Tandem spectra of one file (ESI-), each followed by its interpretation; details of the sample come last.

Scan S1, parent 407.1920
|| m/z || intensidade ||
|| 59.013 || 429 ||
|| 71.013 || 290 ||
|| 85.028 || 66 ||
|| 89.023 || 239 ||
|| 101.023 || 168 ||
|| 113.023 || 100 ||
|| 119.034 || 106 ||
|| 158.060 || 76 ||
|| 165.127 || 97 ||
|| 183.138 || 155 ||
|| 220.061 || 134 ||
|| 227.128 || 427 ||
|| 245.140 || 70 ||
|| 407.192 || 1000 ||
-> Losses from the precursor: C6H10O5 to 245.140, C6H12O6 to 227.128. CE 27.5.

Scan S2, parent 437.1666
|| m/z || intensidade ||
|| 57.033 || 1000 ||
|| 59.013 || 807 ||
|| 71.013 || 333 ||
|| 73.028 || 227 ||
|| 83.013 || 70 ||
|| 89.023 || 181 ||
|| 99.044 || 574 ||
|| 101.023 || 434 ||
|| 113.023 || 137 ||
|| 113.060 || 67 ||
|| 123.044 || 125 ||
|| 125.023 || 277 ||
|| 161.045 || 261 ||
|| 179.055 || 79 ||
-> Ranked ion formulas (unconfirmed): C19H25N4O8- (score 0.12, explains 100%). CE 27.5.

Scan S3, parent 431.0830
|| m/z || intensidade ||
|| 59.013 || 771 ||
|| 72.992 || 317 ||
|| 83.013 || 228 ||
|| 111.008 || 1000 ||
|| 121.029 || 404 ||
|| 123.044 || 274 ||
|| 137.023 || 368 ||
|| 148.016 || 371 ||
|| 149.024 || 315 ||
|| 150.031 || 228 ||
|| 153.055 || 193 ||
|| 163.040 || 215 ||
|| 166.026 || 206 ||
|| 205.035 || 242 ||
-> Small ions: 166.026 C6H4N3O3-, 150.031 C6H4N3O2-. CE 27.5.

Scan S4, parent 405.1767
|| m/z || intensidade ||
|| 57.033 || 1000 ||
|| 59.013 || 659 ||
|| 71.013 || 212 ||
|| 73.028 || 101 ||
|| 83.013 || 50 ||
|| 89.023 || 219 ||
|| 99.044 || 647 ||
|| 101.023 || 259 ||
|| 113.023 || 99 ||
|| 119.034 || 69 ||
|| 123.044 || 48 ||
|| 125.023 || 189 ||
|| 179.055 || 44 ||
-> Ranked ion formulas (unconfirmed): C20H26FN4O2S- (score 0.77, explains 96%). If right, neutral C20H27FN4O2S, [M-H]-. Under C20H26FN4O2S-: peaks explained: 179.055 C7H12FO2S-, 123.044 C7H7O2-, 119.034 C5H8FS-. CE 27.5.

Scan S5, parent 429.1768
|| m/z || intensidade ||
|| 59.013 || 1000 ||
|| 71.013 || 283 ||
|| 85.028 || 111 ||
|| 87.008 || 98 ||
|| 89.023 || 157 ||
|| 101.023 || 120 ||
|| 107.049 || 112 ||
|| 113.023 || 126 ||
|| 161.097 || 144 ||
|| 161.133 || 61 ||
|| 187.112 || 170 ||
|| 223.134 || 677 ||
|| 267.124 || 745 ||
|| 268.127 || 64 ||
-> Losses from the precursor: C6H10O5 to 267.124. Ranked ion formulas (unconfirmed): C21H25N4O6- (score 0.11, explains 86%). CE 27.5.

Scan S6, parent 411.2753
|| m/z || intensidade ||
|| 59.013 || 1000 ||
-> Likely formula C23H40O6 ([M-H]-, ion C23H39O6-). CE 27.5.

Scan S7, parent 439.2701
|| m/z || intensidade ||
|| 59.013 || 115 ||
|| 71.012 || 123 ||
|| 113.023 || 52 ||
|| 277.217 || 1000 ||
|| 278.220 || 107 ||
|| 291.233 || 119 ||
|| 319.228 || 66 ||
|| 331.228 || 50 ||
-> Losses from the precursor: C6H10O5 to 277.217. Ranked ion formulas (unconfirmed): C25H35N4O3- (score 0.11, explains 89%). CE 27.5.

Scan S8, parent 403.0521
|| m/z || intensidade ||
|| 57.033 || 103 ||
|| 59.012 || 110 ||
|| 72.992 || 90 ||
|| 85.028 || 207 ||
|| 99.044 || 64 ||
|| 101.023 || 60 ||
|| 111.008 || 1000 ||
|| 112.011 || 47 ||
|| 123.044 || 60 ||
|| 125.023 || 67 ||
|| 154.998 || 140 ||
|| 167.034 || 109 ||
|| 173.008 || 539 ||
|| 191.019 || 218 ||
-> Ranked ion formulas (unconfirmed): C16H11N4O9- (score 0.09, explains 92%). CE 27.5.

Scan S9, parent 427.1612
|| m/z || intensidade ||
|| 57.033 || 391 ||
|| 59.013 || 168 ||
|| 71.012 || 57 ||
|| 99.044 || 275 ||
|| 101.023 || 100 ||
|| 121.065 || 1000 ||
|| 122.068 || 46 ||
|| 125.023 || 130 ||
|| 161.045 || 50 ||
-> Ranked ion formulas (unconfirmed): C21H23N4O6- (score 0.22, explains 94%). CE 27.5.

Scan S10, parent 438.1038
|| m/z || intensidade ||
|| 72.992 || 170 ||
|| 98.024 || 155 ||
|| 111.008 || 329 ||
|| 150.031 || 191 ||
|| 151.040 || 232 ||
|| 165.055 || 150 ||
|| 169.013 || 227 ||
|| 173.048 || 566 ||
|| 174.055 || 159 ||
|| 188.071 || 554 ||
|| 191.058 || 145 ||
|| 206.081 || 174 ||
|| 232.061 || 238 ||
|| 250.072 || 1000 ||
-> Small ions: 150.031 C6H4N3O2-. CE 27.5.

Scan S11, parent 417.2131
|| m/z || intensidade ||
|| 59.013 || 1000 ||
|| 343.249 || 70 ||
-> Ranked ion formulas (unconfirmed): C21H29N4O5- (score 0.10, explains 75%). CE 27.5.

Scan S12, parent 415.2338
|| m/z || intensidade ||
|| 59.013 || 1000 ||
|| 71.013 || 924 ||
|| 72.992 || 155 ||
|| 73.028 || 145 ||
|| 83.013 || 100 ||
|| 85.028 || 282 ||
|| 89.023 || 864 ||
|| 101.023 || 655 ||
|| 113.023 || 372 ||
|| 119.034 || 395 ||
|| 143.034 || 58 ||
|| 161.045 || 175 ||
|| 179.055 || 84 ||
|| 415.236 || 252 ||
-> Best ion formula, uncertain: C21H35O8-. This spectrum alone may not be enough to confirm it. CE 27.5.

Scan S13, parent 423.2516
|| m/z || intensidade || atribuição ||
|| 78.958 || 84 ||  ||
|| 110.984 || 59 ||  ||
|| 167.011 || 59 ||  ||
|| 255.233 || 1000 || C16H31O2- ||
|| 256.236 || 94 ||  ||
|| 423.252 || 86 || C20H40O7P- (precursor) ||
-> [M-H]- of C20H41O7P; a weak lead is CCCCCCCCCCCCCCCC(=O)OCC(O)COP(=O)(O)OC or something close to it. CE 27.5.
Possible structures for C20H41O7P [M-H]- (probability): CCCCCCCCCCCCCCCC(=O)OCC(O)COP(=O)(O)OC: 0.56 | CCCCCCCCCCCCCCCC(=O)OC(CO)COP(=O)(O)OC (in silico): 0.04 | (2-methoxy-3-phosphonooxypropyl) hexadecanoate, CCCCCCCCCCCCCCCC(=O)OCC(COP(=O)(O)O)OC: 0.04 | not listed: 0.36

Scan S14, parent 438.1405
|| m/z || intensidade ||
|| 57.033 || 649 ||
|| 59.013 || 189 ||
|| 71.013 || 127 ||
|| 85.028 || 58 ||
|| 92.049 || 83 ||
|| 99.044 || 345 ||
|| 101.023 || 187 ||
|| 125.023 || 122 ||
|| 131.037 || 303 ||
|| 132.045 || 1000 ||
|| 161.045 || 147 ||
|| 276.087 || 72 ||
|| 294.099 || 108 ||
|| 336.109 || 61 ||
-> Best ion formula, uncertain: C20H24NO10-. CE 27.5.

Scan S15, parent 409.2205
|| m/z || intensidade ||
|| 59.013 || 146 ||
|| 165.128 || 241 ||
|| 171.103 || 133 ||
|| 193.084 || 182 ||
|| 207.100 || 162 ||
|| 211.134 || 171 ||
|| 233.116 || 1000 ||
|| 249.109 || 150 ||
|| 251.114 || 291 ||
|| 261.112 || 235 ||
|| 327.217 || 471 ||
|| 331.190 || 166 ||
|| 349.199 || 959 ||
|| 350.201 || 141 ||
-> Losses from the precursor: C2H4O2 to 349.199. Small ions: 171.103 C9H15O3-. CE 27.5.

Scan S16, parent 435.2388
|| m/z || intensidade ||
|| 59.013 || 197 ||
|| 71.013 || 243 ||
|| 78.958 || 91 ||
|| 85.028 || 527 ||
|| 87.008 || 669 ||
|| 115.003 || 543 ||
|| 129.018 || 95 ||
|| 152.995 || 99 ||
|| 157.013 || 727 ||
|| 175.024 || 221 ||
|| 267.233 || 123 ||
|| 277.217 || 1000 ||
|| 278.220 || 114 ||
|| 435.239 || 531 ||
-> Unknown. CE 27.5.

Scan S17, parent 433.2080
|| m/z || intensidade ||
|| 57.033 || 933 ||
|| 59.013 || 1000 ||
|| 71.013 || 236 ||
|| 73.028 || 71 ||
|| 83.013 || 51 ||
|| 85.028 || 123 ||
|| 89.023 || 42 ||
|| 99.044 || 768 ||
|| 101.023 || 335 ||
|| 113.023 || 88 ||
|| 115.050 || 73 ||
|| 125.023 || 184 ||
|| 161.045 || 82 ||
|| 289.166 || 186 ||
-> Ranked ion formulas (unconfirmed): C21H29N4O6- (score 0.11, explains 90%). CE 27.5.

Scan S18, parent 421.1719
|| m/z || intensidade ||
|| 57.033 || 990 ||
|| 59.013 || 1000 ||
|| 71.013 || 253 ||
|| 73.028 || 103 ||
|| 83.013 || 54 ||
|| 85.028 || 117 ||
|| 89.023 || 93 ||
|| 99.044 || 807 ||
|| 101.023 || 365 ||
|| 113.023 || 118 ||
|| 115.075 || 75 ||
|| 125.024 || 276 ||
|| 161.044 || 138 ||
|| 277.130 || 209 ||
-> Best ion formula, uncertain: C18H29O11-. This spectrum alone may not be enough to confirm it. CE 27.5.

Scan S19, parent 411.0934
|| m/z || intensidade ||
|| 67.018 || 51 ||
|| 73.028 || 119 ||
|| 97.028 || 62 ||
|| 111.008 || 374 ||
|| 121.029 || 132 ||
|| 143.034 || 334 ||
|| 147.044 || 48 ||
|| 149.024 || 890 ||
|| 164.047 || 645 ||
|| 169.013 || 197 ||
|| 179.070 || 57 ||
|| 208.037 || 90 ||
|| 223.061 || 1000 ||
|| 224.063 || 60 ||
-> Ranked ion formulas (unconfirmed): C20H16FN4O3S- (score 0.81, explains 96%). If right, neutral C20H17FN4O3S, [M-H]-. Under C20H16FN4O3S-: fragments: 223.061 C12H12FOS-, 169.013 C8H6FOS-, 143.034 C7H8FS-. CE 27.5.

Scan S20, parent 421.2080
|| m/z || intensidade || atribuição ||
|| 59.013 || 95 ||  ||
|| 71.013 || 56 ||  ||
|| 101.023 || 43 ||  ||
|| 183.138 || 60 ||  ||
|| 195.138 || 51 ||  ||
|| 213.149 || 1000 || C12H21O3- ||
|| 214.153 || 70 ||  ||
-> Likely formula C18H32O8 ([M+HCOO]-, ion C19H33O10-). CE 27.5.

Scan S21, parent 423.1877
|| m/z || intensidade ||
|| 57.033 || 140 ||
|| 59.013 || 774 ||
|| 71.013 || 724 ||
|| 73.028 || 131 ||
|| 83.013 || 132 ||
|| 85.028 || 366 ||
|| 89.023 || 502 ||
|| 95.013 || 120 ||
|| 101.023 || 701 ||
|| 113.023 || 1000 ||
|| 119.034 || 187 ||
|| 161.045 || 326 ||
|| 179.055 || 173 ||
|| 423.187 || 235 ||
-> Ranked ion formulas (unconfirmed): C19H27N4O7- (score 0.25, explains 100%). CE 27.5.

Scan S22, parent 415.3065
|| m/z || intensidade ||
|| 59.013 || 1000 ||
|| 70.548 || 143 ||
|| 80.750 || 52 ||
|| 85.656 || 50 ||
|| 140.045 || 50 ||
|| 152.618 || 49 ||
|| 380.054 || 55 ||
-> Best ion formula, uncertain: C23H43O6-. CE 27.5.

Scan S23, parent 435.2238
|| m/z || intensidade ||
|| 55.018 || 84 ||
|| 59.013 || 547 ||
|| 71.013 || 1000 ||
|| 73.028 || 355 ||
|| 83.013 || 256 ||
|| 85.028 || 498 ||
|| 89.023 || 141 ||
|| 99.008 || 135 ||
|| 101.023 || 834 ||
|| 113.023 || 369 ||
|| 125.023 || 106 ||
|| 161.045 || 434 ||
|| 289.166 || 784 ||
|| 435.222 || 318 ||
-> Losses from the precursor: C6H10O4 to 289.166. Ranked ion formulas (unconfirmed): C21H31N4O6- (score 0.14, explains 97%). CE 27.5.

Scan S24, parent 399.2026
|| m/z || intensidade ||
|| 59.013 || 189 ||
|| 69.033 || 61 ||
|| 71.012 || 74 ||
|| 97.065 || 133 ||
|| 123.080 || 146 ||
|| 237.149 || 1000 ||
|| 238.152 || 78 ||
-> Ranked ion formulas (unconfirmed): C21H27N4O4- (score 0.41, explains 77%). CE 27.5.

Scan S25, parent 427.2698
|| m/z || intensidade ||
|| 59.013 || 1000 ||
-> Best ion formula, uncertain: C23H39O7-. CE 27.5.

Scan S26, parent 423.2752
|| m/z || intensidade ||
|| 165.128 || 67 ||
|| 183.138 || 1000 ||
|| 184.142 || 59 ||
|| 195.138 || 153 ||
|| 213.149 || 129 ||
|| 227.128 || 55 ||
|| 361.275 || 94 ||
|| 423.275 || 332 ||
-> Unknown. CE 27.5.

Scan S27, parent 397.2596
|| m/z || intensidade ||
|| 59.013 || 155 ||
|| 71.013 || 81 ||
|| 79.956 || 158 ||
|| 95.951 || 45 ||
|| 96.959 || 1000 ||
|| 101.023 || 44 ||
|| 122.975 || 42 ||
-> Best ion formula, uncertain: C22H37O6-. Much of the strong signal is not assigned to this ion. CE 27.5.

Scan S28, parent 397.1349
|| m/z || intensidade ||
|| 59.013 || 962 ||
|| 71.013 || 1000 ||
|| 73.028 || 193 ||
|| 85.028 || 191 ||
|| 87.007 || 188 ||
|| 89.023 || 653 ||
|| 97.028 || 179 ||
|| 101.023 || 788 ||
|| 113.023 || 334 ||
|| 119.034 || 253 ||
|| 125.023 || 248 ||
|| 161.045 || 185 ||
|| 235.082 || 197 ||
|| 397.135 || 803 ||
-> Losses from the precursor: C6H10O5 to 235.082. Ranked ion formulas (unconfirmed): C16H21N4O8- (score 0.10, explains 97%). CE 27.5.

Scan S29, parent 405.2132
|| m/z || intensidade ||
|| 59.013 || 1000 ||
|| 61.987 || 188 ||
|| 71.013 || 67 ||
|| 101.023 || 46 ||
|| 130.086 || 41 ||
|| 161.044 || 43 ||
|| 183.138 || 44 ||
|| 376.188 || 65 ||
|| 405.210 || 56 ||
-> Ranked ion formulas (unconfirmed): C20H29N4O5- (score 0.32, explains 78%). CE 27.5.

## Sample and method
Source given for the study: Polygonatum cyrtonema
Instrument: Q Exactive
Project: Reference metabolome of Polygonatum cyrtonema, several tissues, redundant spectra removed
